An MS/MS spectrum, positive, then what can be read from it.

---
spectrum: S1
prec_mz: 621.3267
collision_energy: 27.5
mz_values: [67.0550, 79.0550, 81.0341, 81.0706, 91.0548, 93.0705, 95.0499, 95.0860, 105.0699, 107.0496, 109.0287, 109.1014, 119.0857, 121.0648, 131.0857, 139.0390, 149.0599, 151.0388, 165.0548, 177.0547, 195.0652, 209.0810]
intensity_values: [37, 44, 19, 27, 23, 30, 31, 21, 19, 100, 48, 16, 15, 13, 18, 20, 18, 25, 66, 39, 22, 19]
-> Ion formula probably C33H49O11+. Estimated probability 0.83.
Peak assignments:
- m/z 67.0550 C5H7+
- m/z 79.0550 C6H7+
- m/z 81.0341 C5H5O+
- m/z 81.0706 C6H9+
- m/z 91.0548 C7H7+
- m/z 93.0705 C7H9+
- m/z 95.0499 C6H7O+
- m/z 95.0860 C7H11+
- m/z 105.0699 C8H9+
- m/z 107.0496 C7H7O+
- m/z 109.0287 C6H5O2+
- m/z 109.1014 C8H13+
- m/z 119.0857 C9H11+
- m/z 121.0648 C8H9O+
- m/z 131.0857 C10H11+
- m/z 139.0390 C7H7O3+
- m/z 149.0599 C9H9O2+
- m/z 151.0388 C8H7O3+
- m/z 165.0548 C9H9O3+
- m/z 177.0547 C10H9O3+
- m/z 195.0652 C10H11O4+
- m/z 209.0810 C11H13O4+

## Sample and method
Study organism: Lonicera japonica
MS platform: Q Exactive
Study: Reference metabolome of Lonicera japonica, several tissues, redundant spectra removed
